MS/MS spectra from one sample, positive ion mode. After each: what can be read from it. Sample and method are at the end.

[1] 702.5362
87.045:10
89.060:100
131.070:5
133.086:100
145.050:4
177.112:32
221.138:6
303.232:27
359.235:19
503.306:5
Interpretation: Ion formula probably C35H76NO12+. RT = 3186 s.
Ranked candidates for C35H72O12 [M+NH4]+: CCCCCCCCCCCCCOCCOCCOCCOCCOCCOCCOCCOCCOCCOCCOCCO, p=41%; none of these, p=59%
Peaks: m/z 87.045 C4H7O2+; m/z 89.060 C4H9O2+; m/z 131.070 C6H11O3+; m/z 133.086 C6H13O3+; m/z 145.050 C6H9O4+; m/z 177.112 C8H17O4+; m/z 221.138 C10H21O5+; m/z 303.232 C20H31O2+; m/z 503.306 C22H47O12+ (loss of C13H29N)

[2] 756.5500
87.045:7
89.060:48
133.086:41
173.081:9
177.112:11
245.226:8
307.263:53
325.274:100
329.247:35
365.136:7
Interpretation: Small ions: 133.086 C6H13O3+, 89.060 C4H9O2+, 87.045 C4H7O2+. Possible markers: 133.086 (polyethylene glycol unit), 89.060 (polyethylene glycol unit). No confident formula. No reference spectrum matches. RT = 3186 s

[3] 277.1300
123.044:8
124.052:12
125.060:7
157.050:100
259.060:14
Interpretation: [M+H]+ of C12H20O7; a weak lead is Triethyl citrate, CCOC(=O)CC(O)(CC(=O)OCC)C(=O)OCC or something close to it. RT = 3187 s.
Peaks: m/z 123.044 C7H7O2+ (loss of C5H14O5); m/z 124.052 C7H8O2+•; m/z 125.060 C7H9O2+ (loss of C5H12O5); m/z 157.050 C7H9O4+ (loss of C5H12O3)

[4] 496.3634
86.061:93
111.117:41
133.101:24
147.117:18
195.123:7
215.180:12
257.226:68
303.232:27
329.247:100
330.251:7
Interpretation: The ion is C28H50NO6+. RT = 3188 s.
Peaks: m/z 111.117 C8H15+; m/z 133.101 C10H13+; m/z 147.117 C11H15+; m/z 195.123 C8H19O5+; m/z 215.180 C16H23+; m/z 257.226 C19H29+; m/z 303.232 C20H31O2+ (loss of C8H19NO4)

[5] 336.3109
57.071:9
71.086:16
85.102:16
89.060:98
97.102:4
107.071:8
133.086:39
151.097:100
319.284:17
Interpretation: [M+NH4]+ of C18H38O4; probably Triethylene Glycol Monododecyl Ether, CCCCCCCCCCCCOCCOCCOCCO or a near isomer. RT = 3192 s.
Ranked candidates for C18H38O4 [M+NH4]+: Triethylene Glycol Monododecyl Ether, CCCCCCCCCCCCOCCOCCOCCO, p=71%; 2-[2-[2-(10-methylundecoxy)ethoxy]ethoxy]ethanol, CC(C)CCCCCCCCCOCCOCCOCCO, p=6%; 2-[2-[2-(3-methylundecoxy)ethoxy]ethoxy]ethanol, CCCCCCCCC(C)CCOCCOCCOCCO, p=5%; 2-[2-[2-(9-methylundecoxy)ethoxy]ethoxy]ethanol, CCC(C)CCCCCCCCOCCOCCOCCO, p=4%; 2-[2-[2-(5-methylundecoxy)ethoxy]ethoxy]ethanol, CCCCCCC(C)CCCCOCCOCCOCCO, p=3%; none of these, p=11%
Peaks: m/z 57.071 C4H9+; m/z 71.086 C5H11+; m/z 85.102 C6H13+; m/z 97.102 C7H13+; m/z 107.071 C4H11O3+; m/z 151.097 C6H15O4+ (loss of C12H27N)

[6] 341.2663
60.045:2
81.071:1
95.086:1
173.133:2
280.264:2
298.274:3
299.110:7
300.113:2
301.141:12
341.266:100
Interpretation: The ion is C18H38NaO4+. Another ion of the same compound would help confirm this. RT = 3196 s

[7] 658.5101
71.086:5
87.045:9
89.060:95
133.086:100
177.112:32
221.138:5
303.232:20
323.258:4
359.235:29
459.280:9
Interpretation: Ion C33H72NO11+, likely [M+NH4]+ of C33H68O11; structure open. Likely class: Organooxygen compounds. RT = 3198 s.
Ranked candidates for C33H68O11 [M+NH4]+: C13-Alcohol-10-ethoxylate, CCCCCCCCCCCCCOCCOCCOCCOCCOCCOCCOCCOCCOCCOCCO, p=22%; CCCCCCCCCCCC(C)OCCOCCOCCOCCOCCOCCOCCOCCOCCOCCO, p=20%; CC(C)CCCCCCCCCCOCCOCCOCCOCCOCCOCCOCCOCCOCCOCCO, p=5%; none of these, p=53%
Peaks: m/z 71.086 C5H11+; m/z 87.045 C4H7O2+; m/z 89.060 C4H9O2+; m/z 133.086 C6H13O3+; m/z 177.112 C8H17O4+; m/z 221.138 C10H21O5+; m/z 303.232 C20H31O2+; m/z 459.280 C20H43O11+ (loss of C13H29N)

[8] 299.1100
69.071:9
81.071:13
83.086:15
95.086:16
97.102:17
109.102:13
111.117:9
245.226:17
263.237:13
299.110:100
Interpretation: Tentatively Triethyl citrate, CCOC(=O)CC(O)(CC(=O)OCC)C(=O)OCC (C12H20O7, [M+Na]+). RT = 3201 s.
Ranked candidates for C12H20O7 [M+Na]+: Triethyl citrate, CCOC(=O)CC(O)(CC(=O)OCC)C(=O)OCC, p=65%; none of these, p=35%
Peaks: m/z 69.071 C5H9+; m/z 81.071 C6H9+; m/z 83.086 C6H11+; m/z 95.086 C7H11+; m/z 97.102 C7H13+; m/z 109.102 C8H13+ (loss of C4H7NaO7); m/z 111.117 C8H15+ (loss of C4H5NaO7); m/z 299.110 C12H20NaO7+ precursor

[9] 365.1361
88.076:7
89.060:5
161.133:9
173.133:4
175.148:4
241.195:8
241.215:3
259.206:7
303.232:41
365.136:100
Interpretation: The ion is C20H22NaO5+. Another ion of the same compound would help confirm this. RT = 3202 s

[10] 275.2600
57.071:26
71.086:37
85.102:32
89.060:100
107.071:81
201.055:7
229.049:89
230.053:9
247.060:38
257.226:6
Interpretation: Small ions: 107.071 C4H11O3+, 89.060 C4H9O2+, 85.102 C6H13+, 71.086 C5H11+. Possible markers: 89.060 (polyethylene glycol unit). No confident formula. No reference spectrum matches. RT = 3204 s

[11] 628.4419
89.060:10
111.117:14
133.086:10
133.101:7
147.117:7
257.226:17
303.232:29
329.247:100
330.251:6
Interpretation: Ion C34H62NO9+, likely [M+NH4]+ of C34H58O9; structure open. RT = 3209 s

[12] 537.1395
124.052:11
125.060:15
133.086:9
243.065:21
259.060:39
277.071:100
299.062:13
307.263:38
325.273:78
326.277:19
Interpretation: Ion C28H25O11+, likely [M+H]+ of C28H24O11; structure open. RT = 3210 s

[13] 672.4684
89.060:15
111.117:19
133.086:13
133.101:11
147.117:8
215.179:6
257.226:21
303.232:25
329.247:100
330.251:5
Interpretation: Ion formula probably C36H66NO10+. RT = 3213 s

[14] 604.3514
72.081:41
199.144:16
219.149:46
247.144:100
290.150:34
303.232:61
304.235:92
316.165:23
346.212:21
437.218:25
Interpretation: [M+H]+ of C34H45N5O5; a weak lead is Nidulanin A, C=CC(C)(C)Nc1ccccc1C(=O)CC1NC(=O)C(C(C)C)NC(=O)C(C(C)C)NC(=O)C(Cc2ccccc2)NC1=O or something close to it. Likely class: Carboxylic acids and derivatives. RT = 3214 s.
Ranked candidates for C34H45N5O5 [M+H]+: Nidulanin A, C=CC(C)(C)Nc1ccccc1C(=O)CC1NC(=O)C(C(C)C)NC(=O)C(C(C)C)NC(=O)C(Cc2ccccc2)NC1=O, p=39%; C=CC(C)(C)Nc1ccccc1C(=O)CC1NC(=O)C(Cc2ccccc2)NC(=O)C(C(C)C)NC(=O)C(C(C)C)NC1=O, p=16%; none of these, p=45%
Peaks: m/z 72.081 C4H10N+; m/z 199.144 C10H19N2O2+; m/z 219.149 C13H19N2O+; m/z 303.232 C18H29N3O+•; m/z 304.235 C13H30N5O3+; m/z 316.165 C17H22N3O3+; m/z 437.218 C24H29N4O4+ (loss of C10H17NO)

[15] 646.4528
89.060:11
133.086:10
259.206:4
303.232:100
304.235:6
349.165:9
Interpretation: Ion C34H64NO10+, likely [M+NH4]+ of C34H60O10; structure open. RT = 3216 s.
Ranked candidates for C34H60O10 [M+NH4]+: CCC=CCC=CCC=CCC=CCCCCC(=O)OCCOCCOCCOCCOCCOCCOCCOCCO (in silico), p=18%; none of these, p=82%
Peaks: m/z 259.206 C18H27O+; m/z 303.232 C20H31O2+; m/z 349.165 C19H25O6+

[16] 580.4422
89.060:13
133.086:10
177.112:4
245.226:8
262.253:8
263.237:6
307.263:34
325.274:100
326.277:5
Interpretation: Ion C30H62NO9+, likely [M+NH4]+ of C30H58O9; structure open. Some main peaks are unassigned, so the spectrum may be mixed. RT = 3222 s

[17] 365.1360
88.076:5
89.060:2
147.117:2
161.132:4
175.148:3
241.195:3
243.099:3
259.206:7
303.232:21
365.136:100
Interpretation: Small ions: 161.132 C12H17+, 147.117 C11H15+, 89.060 C4H9O2+, 88.076 C4H10NO+. No confident formula. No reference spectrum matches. RT = 3224 s

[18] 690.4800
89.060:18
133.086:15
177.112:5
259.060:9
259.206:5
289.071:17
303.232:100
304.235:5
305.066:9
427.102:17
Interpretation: Small ions: 133.086 C6H13O3+, 89.060 C4H9O2+. Possible markers: 133.086 (polyethylene glycol unit), 89.060 (polyethylene glycol unit). No confident formula. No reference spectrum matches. RT = 3231 s

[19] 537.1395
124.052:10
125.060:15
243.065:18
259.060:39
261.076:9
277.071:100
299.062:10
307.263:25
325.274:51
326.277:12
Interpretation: Ion C28H25O11+, likely [M+H]+ of C28H24O11; structure open. RT = 3243 s

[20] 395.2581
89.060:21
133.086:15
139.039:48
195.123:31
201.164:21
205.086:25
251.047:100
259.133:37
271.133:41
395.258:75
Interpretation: Ion formula probably C26H35O3+. RT = 3255 s.
Peaks: m/z 139.039 C7H7O3+; m/z 201.164 C15H21+ (loss of C11H14O3); m/z 205.086 C12H13O3+ (loss of C14H22); m/z 271.133 C17H19O3+ (loss of C9H16); m/z 395.258 C26H35O3+ precursor

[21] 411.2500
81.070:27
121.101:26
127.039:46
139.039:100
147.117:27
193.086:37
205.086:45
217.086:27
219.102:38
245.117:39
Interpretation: Likely metal adduct ion. RT = 3262 s

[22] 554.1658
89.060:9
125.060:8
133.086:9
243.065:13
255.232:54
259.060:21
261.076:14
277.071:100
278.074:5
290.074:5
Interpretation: Ion formula probably C28H28NO11+. Another ion of the same compound would help confirm this. RT = 3263 s.
Peaks: m/z 89.060 C4H9O2+; m/z 125.060 C7H9O2+; m/z 133.086 C6H13O3+; m/z 243.065 C14H11O4+; m/z 259.060 C14H11O5+; m/z 261.076 C14H13O5+; m/z 277.071 C14H13O6+

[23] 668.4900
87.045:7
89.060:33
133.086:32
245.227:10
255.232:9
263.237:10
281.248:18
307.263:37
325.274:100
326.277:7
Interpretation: Small ions: 133.086 C6H13O3+, 89.060 C4H9O2+, 87.045 C4H7O2+. Possible markers: 133.086 (polyethylene glycol unit), 89.060 (polyethylene glycol unit). No confident formula. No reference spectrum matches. RT = 3264 s

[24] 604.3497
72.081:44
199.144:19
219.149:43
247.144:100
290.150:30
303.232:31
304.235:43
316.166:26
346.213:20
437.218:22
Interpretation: [M+H]+ of C34H45N5O5; a weak lead is Nidulanin A, C=CC(C)(C)Nc1ccccc1C(=O)CC1NC(=O)C(C(C)C)NC(=O)C(C(C)C)NC(=O)C(Cc2ccccc2)NC1=O or something close to it. RT = 3267 s.
Ranked candidates for C34H45N5O5 [M+H]+: Nidulanin A, C=CC(C)(C)Nc1ccccc1C(=O)CC1NC(=O)C(C(C)C)NC(=O)C(C(C)C)NC(=O)C(Cc2ccccc2)NC1=O, p=39%; C=CC(C)(C)Nc1ccccc1C(=O)CC1NC(=O)C(Cc2ccccc2)NC(=O)C(C(C)C)NC(=O)C(C(C)C)NC1=O, p=16%; none of these, p=45%
Peaks: m/z 72.081 C4H10N+; m/z 199.144 C10H19N2O2+; m/z 219.149 C13H19N2O+; m/z 247.144 C14H19N2O2+; m/z 304.235 C13H30N5O3+; m/z 316.166 C17H22N3O3+; m/z 346.213 C19H28N3O3+; m/z 437.218 C24H29N4O4+ (loss of C10H17NO)

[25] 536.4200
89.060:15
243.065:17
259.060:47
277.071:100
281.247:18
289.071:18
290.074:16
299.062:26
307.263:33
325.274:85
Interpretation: Small ions: 89.060 C4H9O2+. Possible markers: 89.060 (polyethylene glycol unit). No confident formula. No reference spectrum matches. RT = 3282 s

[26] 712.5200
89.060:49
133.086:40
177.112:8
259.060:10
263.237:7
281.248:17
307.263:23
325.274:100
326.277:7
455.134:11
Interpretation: Ion C36H74NO12+, likely [M+NH4]+ of C36H70O12; structure open. RT = 3284 s.
Peaks: m/z 89.060 C4H9O2+; m/z 133.086 C6H13O3+; m/z 177.112 C8H17O4+; m/z 259.060 C14H11O5+; m/z 263.237 C18H31O+; m/z 281.248 C18H33O2+; m/z 307.263 C20H35O2+; m/z 325.274 C20H37O3+

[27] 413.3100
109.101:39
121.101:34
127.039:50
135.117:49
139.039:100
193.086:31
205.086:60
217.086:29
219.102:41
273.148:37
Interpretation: Small ions: 139.039 C7H7O3+, 135.117 C10H15+, 127.039 C6H7O3+, 121.101 C9H13+, 109.101 C8H13+. No confident formula. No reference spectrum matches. RT = 3287 s

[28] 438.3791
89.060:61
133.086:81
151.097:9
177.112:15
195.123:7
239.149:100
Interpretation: Ion C23H52NO6+, likely [M+NH4]+ of C23H48O6; structure open. Likely class: Organooxygen compounds. RT = 3289 s.
Ranked candidates for C23H48O6 [M+NH4]+: 2-[2-[2-[2-(2-tridecoxyethoxy)ethoxy]ethoxy]ethoxy]ethanol, CCCCCCCCCCCCCOCCOCCOCCOCCOCCO, p=20%; CCCCCCCCCCCC(C)OCCOCCOCCOCCOCCO (in silico), p=11%; none of these, p=69%
Peaks: m/z 151.097 C6H15O4+; m/z 195.123 C8H19O5+; m/z 239.149 C10H23O6+ (loss of C13H29N)

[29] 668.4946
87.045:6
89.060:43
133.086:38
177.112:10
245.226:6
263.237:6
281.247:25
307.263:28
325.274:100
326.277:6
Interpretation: Ion C34H70NO11+, likely [M+NH4]+ of C34H66O11; structure open. RT = 3295 s.
Peaks: m/z 87.045 C4H7O2+; m/z 89.060 C4H9O2+; m/z 133.086 C6H13O3+; m/z 177.112 C8H17O4+; m/z 245.226 C18H29+; m/z 263.237 C18H31O+; m/z 281.247 C18H33O2+; m/z 307.263 C20H35O2+; m/z 325.274 C20H37O3+

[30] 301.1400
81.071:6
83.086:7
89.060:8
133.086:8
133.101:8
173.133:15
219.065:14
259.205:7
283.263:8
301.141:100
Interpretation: Small ions: 173.133 C13H17+, 133.101 C10H13+, 133.086 C6H13O3+, 89.060 C4H9O2+, 83.086 C6H11+, 81.071 C6H9+. Possible markers: 133.086 (polyethylene glycol unit), 89.060 (polyethylene glycol unit). No confident formula. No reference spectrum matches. RT = 3297 s

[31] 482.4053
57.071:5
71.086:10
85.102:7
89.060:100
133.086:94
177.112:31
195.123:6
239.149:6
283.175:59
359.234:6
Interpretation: Ion C25H56NO7+, likely [M+NH4]+ of C25H52O7; structure open. Likely class: Organooxygen compounds. RT = 3307 s.
Ranked candidates for C25H52O7 [M+NH4]+: CCCCCCCCCCCCCOCCOCCOCCOCCOCCOCCO, p=27%; CCCCCCCCCCCC(C)OCCOCCOCCOCCOCCOCCO (in silico), p=8%; none of these, p=65%
Peaks: m/z 57.071 C4H9+; m/z 71.086 C5H11+; m/z 85.102 C6H13+; m/z 195.123 C8H19O5+; m/z 283.175 C12H27O7+ (loss of C13H29N)

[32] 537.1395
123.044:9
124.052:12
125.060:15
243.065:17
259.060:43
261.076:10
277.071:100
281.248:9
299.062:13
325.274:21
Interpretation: Ion C28H25O11+, likely [M+H]+ of C28H24O11; structure open. RT = 3310 s.
Peaks: m/z 123.044 C7H7O2+; m/z 124.052 C7H8O2+•; m/z 125.060 C7H9O2+; m/z 243.065 C14H11O4+; m/z 259.060 C14H11O5+; m/z 261.076 C14H13O5+; m/z 277.071 C14H13O6+; m/z 299.062 C9H15O11+

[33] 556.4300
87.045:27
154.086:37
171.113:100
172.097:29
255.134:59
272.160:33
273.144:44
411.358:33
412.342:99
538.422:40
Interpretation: Ion C30H58N3O6+, likely [M+H]+ of C30H57N3O6; structure open. RT = 3311 s.
Peaks: m/z 87.045 C4H7O2+; m/z 154.086 C8H12NO2+; m/z 171.113 C8H15N2O2+; m/z 172.097 C8H14NO3+; m/z 255.134 C12H19N2O4+; m/z 411.358 C24H47N2O3+ (loss of C6H11NO3); m/z 538.422 C30H56N3O5+ (loss of H2O)

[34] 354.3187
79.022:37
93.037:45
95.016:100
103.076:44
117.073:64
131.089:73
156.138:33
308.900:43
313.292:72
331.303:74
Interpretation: Small ions: 103.076 C5H11O2+. No confident formula. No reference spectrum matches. RT = 3312 s

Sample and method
Sample origin: Aspergillus nidulans
Acquired on: Q Exactive
Preparation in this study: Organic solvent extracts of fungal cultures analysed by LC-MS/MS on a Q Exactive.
Extract: organic solvent extract
Genotype: rpdA knockdown
Strain: FGSC A4
Study: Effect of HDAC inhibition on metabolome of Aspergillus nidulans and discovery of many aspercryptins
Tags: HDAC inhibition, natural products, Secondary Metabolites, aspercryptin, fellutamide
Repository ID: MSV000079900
